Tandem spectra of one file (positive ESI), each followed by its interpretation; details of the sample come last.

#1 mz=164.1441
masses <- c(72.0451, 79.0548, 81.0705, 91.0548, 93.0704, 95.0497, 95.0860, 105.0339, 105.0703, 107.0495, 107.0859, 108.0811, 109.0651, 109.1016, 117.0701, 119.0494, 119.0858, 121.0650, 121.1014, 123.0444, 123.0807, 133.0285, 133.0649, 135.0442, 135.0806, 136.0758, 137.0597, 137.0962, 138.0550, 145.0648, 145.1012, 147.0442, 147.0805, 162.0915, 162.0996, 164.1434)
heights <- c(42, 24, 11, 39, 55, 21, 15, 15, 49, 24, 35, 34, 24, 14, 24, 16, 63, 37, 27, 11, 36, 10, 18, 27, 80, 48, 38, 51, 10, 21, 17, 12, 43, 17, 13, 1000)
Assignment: Likely formula C11H17N ([M+H]+, ion C11H18N+). Elutes at 4.8 min.

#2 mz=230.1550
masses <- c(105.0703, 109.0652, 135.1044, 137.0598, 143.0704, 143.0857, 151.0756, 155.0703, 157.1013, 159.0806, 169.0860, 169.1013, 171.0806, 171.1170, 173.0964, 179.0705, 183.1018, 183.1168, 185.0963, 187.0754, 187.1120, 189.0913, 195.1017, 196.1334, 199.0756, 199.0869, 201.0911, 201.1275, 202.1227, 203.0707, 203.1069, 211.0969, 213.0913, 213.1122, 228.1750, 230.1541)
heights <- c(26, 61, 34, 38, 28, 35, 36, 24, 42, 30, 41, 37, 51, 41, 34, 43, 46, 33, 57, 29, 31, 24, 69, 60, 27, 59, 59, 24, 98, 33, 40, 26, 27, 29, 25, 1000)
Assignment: Losses from the precursor: C2H4 to 202.1227, C2H7N to 185.0963, C3H9N to 171.0806. Fragments with one fitting formula: 171.1170 C13H15+, 169.1013 C13H13+, 157.1013 C12H13+, 143.0857 C11H11+, 105.0703 C8H9+. No formula scored well. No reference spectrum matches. Elutes at 4.8 min.

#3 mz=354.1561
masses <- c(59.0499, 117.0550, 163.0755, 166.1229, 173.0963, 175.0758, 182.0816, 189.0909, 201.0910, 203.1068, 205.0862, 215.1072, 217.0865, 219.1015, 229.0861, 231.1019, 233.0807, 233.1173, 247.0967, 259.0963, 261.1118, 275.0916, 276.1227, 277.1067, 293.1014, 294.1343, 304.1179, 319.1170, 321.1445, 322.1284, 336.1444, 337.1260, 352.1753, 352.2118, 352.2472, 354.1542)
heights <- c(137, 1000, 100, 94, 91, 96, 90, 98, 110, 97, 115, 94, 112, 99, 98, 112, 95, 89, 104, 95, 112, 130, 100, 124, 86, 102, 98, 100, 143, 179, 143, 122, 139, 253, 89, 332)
assignment <- c("C3H7O+", "C5H9O3+", "C10H11O2+ (C7H13NO5 lost)", "C10H16NO+ (C7H8O6 lost)", "C12H13O+ (C5H11NO6 lost)", "C11H11O2+ (C6H13NO5 lost)", "C9H12NO3+ (C8H12O4 lost)", "C12H13O2+ (C5H11NO5 lost)", "C13H13O2+ (C4H11NO5 lost)", "C13H15O2+ (C4H9NO5 lost)", "C12H13O3+ (C5H11NO4 lost)", "C14H15O2+ (C3H9NO5 lost)", "C13H13O3+ (C4H11NO4 lost)", "C13H15O3+ (C4H9NO4 lost)", "C14H13O3+ (C3H11NO4 lost)", "C14H15O3+ (C3H9NO4 lost)", "C13H13O4+ (C4H11NO3 lost)", "C14H17O3+ (C3H7NO4 lost)", "C14H15O4+ (C3H9NO3 lost)", "C15H15O4+ (C2H9NO3 lost)", "C15H17O4+ (C2H7NO3 lost)", "C15H15O5+ (C2H9NO2 lost)", "C15H18NO4+ (C2H6O3 lost)", "C15H17O5+ (C2H7NO2 lost)", "C15H17O6+ (C2H7NO lost)", "C15H20NO5+ (C2H4O2 lost)", "C16H18NO5+ (CH6O2 lost)", "C17H19O6+ (H2O + NH3 lost)", NA, "C16H20NO6+ (CH4O lost)", "C17H22NO6+ (H2O lost)", NA, NA, NA, NA, "precursor")
Assignment: Ion formula probably C17H24NO7+. (p = 0.84). Elutes at 4.9 min.
Possible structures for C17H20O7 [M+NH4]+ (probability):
- Apressin (sesquiterpene), C=C1C(=O)OC2C1CC(OC(C)=O)C(C)(O)C13C=CC(C)(OO1)C23 (0.18)
- other (0.82)

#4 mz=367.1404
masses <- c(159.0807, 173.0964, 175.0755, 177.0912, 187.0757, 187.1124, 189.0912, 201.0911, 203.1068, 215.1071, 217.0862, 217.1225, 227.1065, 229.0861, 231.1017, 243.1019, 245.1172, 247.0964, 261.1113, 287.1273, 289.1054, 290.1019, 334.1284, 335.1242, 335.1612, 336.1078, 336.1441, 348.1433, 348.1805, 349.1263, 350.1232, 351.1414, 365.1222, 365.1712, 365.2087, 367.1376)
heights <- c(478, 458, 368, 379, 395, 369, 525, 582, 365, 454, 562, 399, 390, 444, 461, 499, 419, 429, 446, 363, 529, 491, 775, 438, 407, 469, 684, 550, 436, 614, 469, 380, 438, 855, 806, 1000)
assignment <- c("C11H11O+", "C12H13O+ (C6H10O7 lost)", "C11H11O2+ (C7H12O6 lost)", "C11H13O2+ (C7H10O6 lost)", "C12H11O2+ (C6H12O6 lost)", "C13H15O+ (C5H8O7 lost)", "C12H13O2+ (C6H10O6 lost)", "C13H13O2+ (C5H10O6 lost)", "C13H15O2+ (C5H8O6 lost)", "C14H15O2+ (C4H8O6 lost)", "C13H13O3+ (C5H10O5 lost)", "C14H17O2+ (C4H6O6 lost)", "C15H15O2+ (C3H8O6 lost)", "C14H13O3+ (C4H10O5 lost)", "C14H15O3+ (C4H8O5 lost)", "C15H15O3+ (C3H8O5 lost)", "C15H17O3+ (C3H6O5 lost)", "C14H15O4+ (C4H8O4 lost)", "C15H17O4+ (C3H6O4 lost)", "C17H19O4+ (CH4O4 lost)", NA, "C12H18O8+•", NA, NA, NA, NA, NA, NA, NA, NA, NA, NA, NA, NA, NA, "precursor")
Assignment: Ion formula probably C18H23O8+. (p = 0.60). Elutes at 4.9 min.

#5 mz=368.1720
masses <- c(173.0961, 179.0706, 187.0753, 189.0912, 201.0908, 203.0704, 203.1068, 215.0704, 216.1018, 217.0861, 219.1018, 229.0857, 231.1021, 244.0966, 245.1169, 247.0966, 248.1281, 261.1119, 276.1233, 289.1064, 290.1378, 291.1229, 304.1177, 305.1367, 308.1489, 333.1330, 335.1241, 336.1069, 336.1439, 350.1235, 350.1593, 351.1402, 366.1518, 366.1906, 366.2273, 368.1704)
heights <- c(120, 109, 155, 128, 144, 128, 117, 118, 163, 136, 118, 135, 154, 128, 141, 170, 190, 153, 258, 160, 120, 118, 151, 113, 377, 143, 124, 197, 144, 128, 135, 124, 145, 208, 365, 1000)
assignment <- c("C12H13O+ (C6H13NO6 lost)", "C10H11O3+ (C8H15NO4 lost)", "C12H11O2+ (C6H15NO5 lost)", "C12H13O2+ (C6H13NO5 lost)", "C13H13O2+ (C5H13NO5 lost)", "C12H11O3+ (C6H15NO4 lost)", "C13H15O2+ (C5H11NO5 lost)", NA, "C13H14NO2+ (C5H12O5 lost)", "C13H13O3+ (C5H13NO4 lost)", "C13H15O3+ (C5H11NO4 lost)", NA, "C14H15O3+ (C4H11NO4 lost)", NA, "C15H17O3+ (C3H9NO4 lost)", "C14H15O4+ (C4H11NO3 lost)", "C14H18NO3+ (C4H8O4 lost)", "C15H17O4+ (C3H9NO3 lost)", "C15H18NO4+ (C3H8O3 lost)", "C16H17O5+ (C2H9NO2 lost)", "C16H20NO4+ (C2H6O3 lost)", "C16H19O5+ (C2H7NO2 lost)", "C16H18NO5+ (C2H8O2 lost)", NA, "C16H22NO5+ (C2H4O2 lost)", "C18H21O6+ (H2O + NH3 lost)", NA, NA, "C17H22NO6+ (CH4O lost)", NA, "C18H24NO6+ (H2O lost)", NA, NA, NA, NA, "precursor")
Assignment: Ion formula probably C18H26NO7+. (p = 0.81). Elutes at 5.0 min.

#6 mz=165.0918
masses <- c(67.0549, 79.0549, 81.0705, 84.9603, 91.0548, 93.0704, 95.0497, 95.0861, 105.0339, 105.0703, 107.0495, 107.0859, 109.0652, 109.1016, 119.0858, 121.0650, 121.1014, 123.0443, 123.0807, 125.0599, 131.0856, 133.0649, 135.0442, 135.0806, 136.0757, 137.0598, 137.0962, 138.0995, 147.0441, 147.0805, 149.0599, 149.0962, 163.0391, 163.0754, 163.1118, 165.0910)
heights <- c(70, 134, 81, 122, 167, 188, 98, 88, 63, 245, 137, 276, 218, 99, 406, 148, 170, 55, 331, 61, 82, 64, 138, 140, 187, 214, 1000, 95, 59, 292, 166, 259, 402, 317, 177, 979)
assignment <- c("C5H7+ (C5H6O2 lost)", "C6H7+ (C4H6O2 lost)", "C6H9+ (C4H4O2 lost)", NA, "C7H7+ (C3H6O2 lost)", "C7H9+ (C3H4O2 lost)", "C6H7O+ (C4H6O lost)", "C7H11+ (C3H2O2 lost)", "C7H5O+ (C3H8O lost)", "C8H9+ (C2H4O2 lost)", "C7H7O+ (C3H6O lost)", "C8H11+ (C2H2O2 lost)", "C7H9O+ (C3H4O lost)", "C8H13+ (C2O2 lost)", "C9H11+ (CH2O2 lost)", "C8H9O+ (C2H4O lost)", "C9H13+ (CO2 lost)", "C7H7O2+ (C3H6 lost)", "C8H11O+ (C2H2O lost)", "C7H9O2+ (C3H4 lost)", NA, "C9H9O+ (CH4O lost)", "C8H7O2+ (C2H6 lost)", "C9H11O+ (CH2O lost)", NA, "C8H9O2+ (C2H4 lost)", "C9H13O+ (CO lost)", NA, NA, "C10H11O+ (H2O lost)", "C9H9O2+ (CH4 lost)", NA, NA, NA, NA, "precursor")
Assignment: Likely formula C10H12O2 ([M+H]+, ion C10H13O2+). (p = 0.84). Elutes at 5.0 min.
Possible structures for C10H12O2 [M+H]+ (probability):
- Duroquinone, CC1=C(C)C(=O)C(C)=C(C)C1=O (0.16)
- 2-methyl-5-prop-1-en-2-ylbenzene-1,4-diol, C=C(C)c1cc(O)c(C)cc1O (0.10)
- p-Methoxy coumaryl alcohol, COc1ccc(C=CCO)cc1 (0.03)
- other (0.71)

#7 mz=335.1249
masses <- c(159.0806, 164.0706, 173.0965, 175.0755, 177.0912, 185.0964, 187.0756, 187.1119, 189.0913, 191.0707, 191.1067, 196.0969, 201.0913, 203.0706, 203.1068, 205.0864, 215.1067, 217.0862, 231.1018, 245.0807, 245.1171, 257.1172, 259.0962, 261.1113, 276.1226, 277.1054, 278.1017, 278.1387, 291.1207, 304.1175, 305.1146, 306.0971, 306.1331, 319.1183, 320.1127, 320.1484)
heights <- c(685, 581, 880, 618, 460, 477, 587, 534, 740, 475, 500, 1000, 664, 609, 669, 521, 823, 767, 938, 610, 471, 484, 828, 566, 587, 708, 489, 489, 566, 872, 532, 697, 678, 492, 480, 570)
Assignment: Likely calcium adduct ion: CaC13H24N2O4Na+. (p = 0.67). Elutes at 5.0 min.

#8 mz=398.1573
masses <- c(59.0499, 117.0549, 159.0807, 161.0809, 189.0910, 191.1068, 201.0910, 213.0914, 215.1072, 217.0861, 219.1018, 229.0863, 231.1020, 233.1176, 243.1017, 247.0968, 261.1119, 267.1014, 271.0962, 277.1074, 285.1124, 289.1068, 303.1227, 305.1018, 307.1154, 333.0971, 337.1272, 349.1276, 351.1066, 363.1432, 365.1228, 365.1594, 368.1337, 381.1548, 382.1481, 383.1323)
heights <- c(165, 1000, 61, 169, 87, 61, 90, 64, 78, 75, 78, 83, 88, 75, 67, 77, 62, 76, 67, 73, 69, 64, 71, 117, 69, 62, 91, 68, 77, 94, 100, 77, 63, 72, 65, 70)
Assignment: Fragments with one fitting formula: 117.0549 C5H9O3+, 59.0499 C3H7O+. Ranked ion formulas (unconfirmed): C17H24N3O8+ (100% of fragment height); C15H29NO9P+ (100% of fragment height). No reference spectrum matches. Elutes at 5.1 min.

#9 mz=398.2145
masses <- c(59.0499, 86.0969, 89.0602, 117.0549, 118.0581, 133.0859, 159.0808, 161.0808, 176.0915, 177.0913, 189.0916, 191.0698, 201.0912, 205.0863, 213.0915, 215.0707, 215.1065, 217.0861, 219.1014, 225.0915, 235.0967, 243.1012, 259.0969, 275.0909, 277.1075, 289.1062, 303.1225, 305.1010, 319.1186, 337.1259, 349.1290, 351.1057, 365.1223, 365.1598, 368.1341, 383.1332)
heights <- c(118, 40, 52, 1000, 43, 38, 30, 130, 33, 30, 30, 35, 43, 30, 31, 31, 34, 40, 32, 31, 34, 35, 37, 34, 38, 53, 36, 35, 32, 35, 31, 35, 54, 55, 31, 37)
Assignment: Fragments with one fitting formula: 117.0549 C5H9O3+, 89.0602 C4H9O2+, 59.0499 C3H7O+. Ranked ion formulas (unconfirmed): C15H32N3O9+ (57% of fragment height). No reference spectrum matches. Elutes at 5.2 min.

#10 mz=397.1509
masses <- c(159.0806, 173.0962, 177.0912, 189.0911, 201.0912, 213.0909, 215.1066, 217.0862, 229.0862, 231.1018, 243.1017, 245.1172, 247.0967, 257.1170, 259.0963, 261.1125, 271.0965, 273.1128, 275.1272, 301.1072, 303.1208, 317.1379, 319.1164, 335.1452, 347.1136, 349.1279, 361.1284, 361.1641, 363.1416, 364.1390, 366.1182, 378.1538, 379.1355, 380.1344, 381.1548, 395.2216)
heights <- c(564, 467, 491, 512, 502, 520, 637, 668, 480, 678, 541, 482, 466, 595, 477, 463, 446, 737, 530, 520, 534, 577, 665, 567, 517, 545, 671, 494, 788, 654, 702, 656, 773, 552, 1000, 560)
assignment <- c("C11H11O+", "C12H13O+", "C11H13O2+", "C12H13O2+", "C13H13O2+ (C6H12O7 lost)", "C14H13O2+ (C5H12O7 lost)", "C14H15O2+ (C5H10O7 lost)", "C13H13O3+ (C6H12O6 lost)", "C14H13O3+ (C5H12O6 lost)", "C14H15O3+ (C5H10O6 lost)", "C15H15O3+ (C4H10O6 lost)", "C15H17O3+ (C4H8O6 lost)", "C14H15O4+ (C5H10O5 lost)", "C16H17O3+ (C3H8O6 lost)", "C15H15O4+ (C4H10O5 lost)", "C15H17O4+ (C4H8O5 lost)", "C16H15O4+ (C3H10O5 lost)", "C16H17O4+ (C3H8O5 lost)", "C16H19O4+ (C3H6O5 lost)", "C17H17O5+ (C2H8O4 lost)", NA, "C18H21O5+ (CH4O4 lost)", "C17H19O6+ (C2H6O3 lost)", NA, "C18H19O7+ (CH6O2 lost)", "C18H21O7+ (CH4O2 lost)", "C19H21O7+ (2 H2O lost)", NA, NA, NA, NA, NA, NA, NA, NA, NA)
Assignment: Likely formula C19H24O9 ([M+H]+, ion C19H25O9+). (p = 0.94). Elutes at 5.2 min.

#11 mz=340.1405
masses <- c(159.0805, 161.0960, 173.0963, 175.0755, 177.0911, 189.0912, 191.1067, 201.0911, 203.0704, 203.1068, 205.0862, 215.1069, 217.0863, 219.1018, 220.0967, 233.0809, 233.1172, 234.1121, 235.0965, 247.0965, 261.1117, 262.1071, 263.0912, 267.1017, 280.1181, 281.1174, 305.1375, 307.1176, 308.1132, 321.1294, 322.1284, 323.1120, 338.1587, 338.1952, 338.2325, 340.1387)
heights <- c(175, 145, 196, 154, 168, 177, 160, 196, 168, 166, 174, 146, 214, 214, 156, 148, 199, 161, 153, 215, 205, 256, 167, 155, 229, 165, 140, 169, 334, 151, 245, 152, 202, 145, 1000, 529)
assignment <- c("C11H11O+ (C5H11NO6 lost)", "C11H13O+ (C5H9NO6 lost)", "C12H13O+ (C4H9NO6 lost)", "C11H11O2+ (C5H11NO5 lost)", "C11H13O2+ (C5H9NO5 lost)", "C12H13O2+ (C4H9NO5 lost)", "C12H15O2+ (C4H7NO5 lost)", "C13H13O2+ (C3H9NO5 lost)", "C12H11O3+ (C4H11NO4 lost)", "C13H15O2+ (C3H7NO5 lost)", "C12H13O3+ (C4H9NO4 lost)", "C14H15O2+ (C2H7NO5 lost)", "C13H13O3+ (C3H9NO4 lost)", "C13H15O3+ (C3H7NO4 lost)", "C12H14NO3+ (C4H8O4 lost)", "C13H13O4+ (C3H9NO3 lost)", "C14H17O3+ (C2H5NO4 lost)", "C13H16NO3+ (C3H6O4 lost)", "C13H15O4+ (C3H7NO3 lost)", "C14H15O4+ (C2H7NO3 lost)", "C15H17O4+ (CH5NO3 lost)", "C14H16NO4+ (C2H6O3 lost)", "C14H15O5+ (C2H7NO2 lost)", NA, "C14H18NO5+ (C2H4O2 lost)", NA, NA, NA, "C15H18NO6+ (CH4O lost)", NA, "C16H20NO6+ (H2O lost)", "C16H19O7+ (NH3 lost)", NA, NA, NA, "precursor")
Assignment: The ion is C16H22NO7+. (p = 0.95). Elutes at 5.2 min.

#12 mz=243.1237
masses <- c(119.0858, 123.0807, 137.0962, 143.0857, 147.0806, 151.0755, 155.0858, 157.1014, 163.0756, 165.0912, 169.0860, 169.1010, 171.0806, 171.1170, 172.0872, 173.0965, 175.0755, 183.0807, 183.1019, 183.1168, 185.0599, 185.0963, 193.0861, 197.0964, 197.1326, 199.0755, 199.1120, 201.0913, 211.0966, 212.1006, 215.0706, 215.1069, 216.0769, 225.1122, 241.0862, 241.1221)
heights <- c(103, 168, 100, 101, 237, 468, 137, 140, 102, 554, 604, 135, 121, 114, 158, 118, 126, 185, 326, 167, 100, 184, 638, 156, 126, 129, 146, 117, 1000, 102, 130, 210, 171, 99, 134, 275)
assignment <- c("C9H11+ (C3H8O5 lost)", "C8H11O+ (C4H8O4 lost)", "C9H13O+ (C3H6O4 lost)", "C11H11+ (CH8O5 lost)", "C10H11O+ (C2H8O4 lost)", "C9H11O2+ (C3H8O3 lost)", NA, NA, "C10H11O2+ (C2H8O3 lost)", "C10H13O2+ (C2H6O3 lost)", "C9H13O3+ (C3H6O2 lost)", NA, "C12H11O+ (H8O4 lost)", NA, NA, NA, "C11H11O2+ (CH8O3 lost)", NA, "C10H15O3+ (C2H4O2 lost)", NA, NA, NA, "C11H13O3+ (CH6O2 lost)", NA, NA, NA, NA, NA, "C11H15O4+ (CH4O lost)", NA, NA, NA, NA, "C12H17O4+ (H2O lost)", NA, NA)
Assignment: Likely formula C12H18O5 ([M+H]+, ion C12H19O5+). (p = 0.89). Elutes at 5.2 min.

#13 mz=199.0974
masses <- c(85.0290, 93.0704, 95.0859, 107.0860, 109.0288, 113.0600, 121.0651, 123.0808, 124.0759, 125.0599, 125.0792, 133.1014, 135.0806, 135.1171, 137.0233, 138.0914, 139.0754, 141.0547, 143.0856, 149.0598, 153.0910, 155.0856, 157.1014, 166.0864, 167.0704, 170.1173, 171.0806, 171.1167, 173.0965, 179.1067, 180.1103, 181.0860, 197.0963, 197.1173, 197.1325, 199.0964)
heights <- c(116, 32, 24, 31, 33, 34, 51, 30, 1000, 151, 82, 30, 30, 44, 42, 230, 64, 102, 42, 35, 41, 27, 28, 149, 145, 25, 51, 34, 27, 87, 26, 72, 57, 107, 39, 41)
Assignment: Likely formula C10H14O4 ([M+H]+, ion C10H15O4+). Elutes at 5.3 min.

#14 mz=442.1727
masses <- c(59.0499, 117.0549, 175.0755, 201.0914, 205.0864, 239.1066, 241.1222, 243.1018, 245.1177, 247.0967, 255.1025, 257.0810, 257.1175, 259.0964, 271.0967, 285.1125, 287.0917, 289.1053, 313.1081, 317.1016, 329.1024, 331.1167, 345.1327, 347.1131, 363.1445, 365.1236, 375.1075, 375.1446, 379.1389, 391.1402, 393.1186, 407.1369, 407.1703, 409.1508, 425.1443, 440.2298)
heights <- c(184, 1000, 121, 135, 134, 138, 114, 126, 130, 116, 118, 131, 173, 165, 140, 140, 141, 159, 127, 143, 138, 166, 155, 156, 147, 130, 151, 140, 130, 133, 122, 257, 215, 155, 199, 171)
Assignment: Losses from the precursor: NH3 to 425.1443, H2O + NH3 to 407.1369. Fragments with one fitting formula: 117.0549 C5H9O3+, 59.0499 C3H7O+. No formula scored well. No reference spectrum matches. Elutes at 5.3 min.

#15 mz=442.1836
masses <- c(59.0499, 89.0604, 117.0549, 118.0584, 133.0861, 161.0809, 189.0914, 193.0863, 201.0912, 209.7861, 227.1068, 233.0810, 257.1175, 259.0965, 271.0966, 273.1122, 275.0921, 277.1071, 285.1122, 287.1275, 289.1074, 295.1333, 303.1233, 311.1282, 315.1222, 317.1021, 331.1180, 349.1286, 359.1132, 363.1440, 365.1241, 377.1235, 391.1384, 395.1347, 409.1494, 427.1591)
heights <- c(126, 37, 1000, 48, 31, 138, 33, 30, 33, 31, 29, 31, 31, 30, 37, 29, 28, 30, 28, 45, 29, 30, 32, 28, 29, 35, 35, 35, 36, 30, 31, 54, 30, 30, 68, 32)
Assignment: Fragments with one fitting formula: 117.0549 C5H9O3+, 59.0499 C3H7O+. Ranked ion formulas (unconfirmed): C19H28N3O9+ (92% of fragment height). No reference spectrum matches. Elutes at 5.4 min.

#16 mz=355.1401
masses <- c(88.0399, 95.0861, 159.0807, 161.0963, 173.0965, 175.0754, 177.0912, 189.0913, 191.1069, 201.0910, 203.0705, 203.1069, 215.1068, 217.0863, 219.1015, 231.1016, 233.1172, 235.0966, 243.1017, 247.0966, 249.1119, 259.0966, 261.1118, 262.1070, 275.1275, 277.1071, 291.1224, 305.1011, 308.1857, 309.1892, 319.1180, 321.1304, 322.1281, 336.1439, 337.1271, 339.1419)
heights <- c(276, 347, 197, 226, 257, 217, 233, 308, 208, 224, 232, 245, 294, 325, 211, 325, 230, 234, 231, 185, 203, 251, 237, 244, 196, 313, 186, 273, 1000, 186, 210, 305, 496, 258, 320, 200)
assignment <- c(NA, "C7H11+", "C11H11O+ (C6H12O7 lost)", "C11H13O+ (C6H10O7 lost)", "C12H13O+ (C5H10O7 lost)", "C11H11O2+ (C6H12O6 lost)", "C11H13O2+ (C6H10O6 lost)", "C12H13O2+ (C5H10O6 lost)", "C12H15O2+ (C5H8O6 lost)", "C13H13O2+ (C4H10O6 lost)", "C12H11O3+ (C5H12O5 lost)", "C13H15O2+ (C4H8O6 lost)", "C14H15O2+ (C3H8O6 lost)", "C13H13O3+ (C4H10O5 lost)", "C13H15O3+ (C4H8O5 lost)", "C14H15O3+ (C3H8O5 lost)", "C14H17O3+ (C3H6O5 lost)", "C13H15O4+ (C4H8O4 lost)", "C15H15O3+ (C2H8O5 lost)", "C14H15O4+ (C3H8O4 lost)", "C14H17O4+ (C3H6O4 lost)", "C15H15O4+ (C2H8O4 lost)", "C15H17O4+ (C2H6O4 lost)", NA, "C16H19O4+ (CH4O4 lost)", "C15H17O5+ (C2H6O3 lost)", "C16H19O5+ (CH2O2 + H2O lost)", "C16H17O6+ (CH6O2 lost)", NA, NA, "C17H19O6+ (2 H2O lost)", NA, NA, NA, "C17H21O7+ (H2O lost)", NA)
Assignment: Likely formula C17H22O8 ([M+H]+, ion C17H23O8+). (p = 0.81). Elutes at 5.4 min.
Possible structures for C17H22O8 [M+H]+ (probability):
- Fusarenon X, CC(=O)OC1C(O)C2OC3C=C(C)C(=O)C(O)C3(CO)C1(C)C21CO1 (0.43)
- other (0.57)

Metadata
Listed for the study as a whole: Synechococcus, environmental samples
Instrument: Q Exactive HF-X
Preparation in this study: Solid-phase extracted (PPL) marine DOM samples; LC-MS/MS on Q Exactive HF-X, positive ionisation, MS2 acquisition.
Method: positive mode, MS2, Q Exactive HF-X
Data set: DOM Interlab-LCMS 2021 - lab 18
Tags: DOM, Interlab LCMS
